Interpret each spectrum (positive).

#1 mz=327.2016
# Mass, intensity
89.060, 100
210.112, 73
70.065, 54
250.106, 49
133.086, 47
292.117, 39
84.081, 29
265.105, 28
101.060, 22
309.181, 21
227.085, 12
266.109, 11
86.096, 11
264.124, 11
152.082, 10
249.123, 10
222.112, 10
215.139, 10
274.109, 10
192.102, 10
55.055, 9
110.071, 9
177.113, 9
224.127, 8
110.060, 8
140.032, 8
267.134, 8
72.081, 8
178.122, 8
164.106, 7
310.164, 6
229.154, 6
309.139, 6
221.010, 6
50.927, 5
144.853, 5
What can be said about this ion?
By mass alone: 133.086 C6H13O3+, 110.071 C5H8N3+, 110.060 C6H8NO+, 101.060 C5H9O2+, 89.060 C4H9O2+, 86.096 C5H12N+, 84.081 C5H10N+, 72.081 C4H10N+, 70.065 C4H8N+, 55.055 C4H7+. Commonly read as 133.086 (polyethylene glycol unit), 89.060 (polyethylene glycol unit), 84.081 (lysine or pipecolate immonium), though other structures fit. Formula candidates: C15H27N4O4+ 0.10. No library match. RT 2.3 min.

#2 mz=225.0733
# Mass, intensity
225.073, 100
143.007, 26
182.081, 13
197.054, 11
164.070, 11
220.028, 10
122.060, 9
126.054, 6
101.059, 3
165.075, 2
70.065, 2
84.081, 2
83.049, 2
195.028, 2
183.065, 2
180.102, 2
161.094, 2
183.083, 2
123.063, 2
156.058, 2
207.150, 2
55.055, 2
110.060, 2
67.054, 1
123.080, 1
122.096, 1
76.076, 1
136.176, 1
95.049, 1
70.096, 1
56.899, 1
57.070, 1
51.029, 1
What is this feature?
By mass alone: 101.059 C5H9O2+, 83.049 C5H7O+, 76.076 C3H10NO+, 70.065 C4H8N+, 67.054 C5H7+, 55.055 C4H7+. Formula: undetermined. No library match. RT 2.3 min.

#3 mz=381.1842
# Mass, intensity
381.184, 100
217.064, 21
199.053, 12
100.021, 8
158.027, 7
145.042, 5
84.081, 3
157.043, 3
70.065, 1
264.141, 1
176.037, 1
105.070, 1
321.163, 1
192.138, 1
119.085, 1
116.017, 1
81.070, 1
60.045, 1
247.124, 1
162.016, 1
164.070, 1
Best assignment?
By mass alone: 105.070 C8H9+, 84.081 C5H10N+, 70.065 C4H8N+. Commonly read as 84.081 (lysine or pipecolate immonium), though other structures fit. Formula candidates: C19H29N2O4S+ 0.25. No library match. RT 2.3 min.

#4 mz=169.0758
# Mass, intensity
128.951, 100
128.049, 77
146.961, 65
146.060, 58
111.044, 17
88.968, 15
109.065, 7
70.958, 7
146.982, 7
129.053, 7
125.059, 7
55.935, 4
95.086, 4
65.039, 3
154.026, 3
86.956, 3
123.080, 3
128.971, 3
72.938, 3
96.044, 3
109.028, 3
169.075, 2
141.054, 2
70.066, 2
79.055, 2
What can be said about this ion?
Probably not a sample metabolite as such: calcium adduct ion, CaC5H13N4+. This scan alone may not settle the call. (p = 0.72). RT 2.3 min.

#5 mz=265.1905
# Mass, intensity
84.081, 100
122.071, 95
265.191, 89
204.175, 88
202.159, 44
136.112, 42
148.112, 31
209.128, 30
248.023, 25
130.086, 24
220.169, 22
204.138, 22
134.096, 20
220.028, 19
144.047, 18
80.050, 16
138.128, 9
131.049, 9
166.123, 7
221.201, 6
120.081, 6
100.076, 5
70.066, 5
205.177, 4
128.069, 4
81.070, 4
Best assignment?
Tentative composition C15H25N2O2+. (p = 0.79). RT 2.3 min.
Peaks:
265.191 = C15H25N2O2+ (precursor)
221.201 = C14H25N2+
220.169 = C14H22NO+
209.128 = C11H17N2O2+
204.175 = C14H22N+
204.138 = C13H18NO+
202.159 = C14H20N+
166.123 = C10H16NO+
148.112 = C10H14N+
138.128 = C9H16N+
136.112 = C9H14N+
134.096 = C9H12N+
131.049 = C9H7O+
130.086 = C6H12NO2+
120.081 = C8H10N+
100.076 = C5H10NO+
84.081 = C5H10N+
81.070 = C6H9+
80.050 = C5H6N+
70.066 = C4H8N+

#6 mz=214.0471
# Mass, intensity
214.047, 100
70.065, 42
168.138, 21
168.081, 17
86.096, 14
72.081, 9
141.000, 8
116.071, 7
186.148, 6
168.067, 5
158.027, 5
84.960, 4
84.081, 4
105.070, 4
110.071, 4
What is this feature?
Tentative composition C10H9NNaO3+. Another ion of the same compound would help confirm this. RT 2.3 min.

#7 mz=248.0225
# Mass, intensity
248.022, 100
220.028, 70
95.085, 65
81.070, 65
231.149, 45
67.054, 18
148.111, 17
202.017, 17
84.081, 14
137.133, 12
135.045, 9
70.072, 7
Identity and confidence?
Probably not a sample metabolite as such: calcium adduct ion, CaC10H10NO4+. This scan alone may not settle the call. (p = 0.80). RT 2.3 min.

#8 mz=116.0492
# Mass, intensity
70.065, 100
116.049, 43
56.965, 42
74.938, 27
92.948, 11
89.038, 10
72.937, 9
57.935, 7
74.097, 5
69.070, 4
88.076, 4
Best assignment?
Tentative composition C8H6N+. Possibly formed in the source. Some main peaks are unassigned, so the spectrum may be mixed. RT 2.3 min.

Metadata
Source: Mus musculus
MS platform: Q Exactive
Extract: methanol-water (1:1)
Material: stool
Treatment: BBS (control)
Time: surgery
Sleep: sleep deprivation
Latitude and longitude as deposited: 42.06 N, 87.67 W
Strain: C57BL/6N
Method: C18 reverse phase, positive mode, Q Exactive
Title: ONR Primary - Stool
Accession: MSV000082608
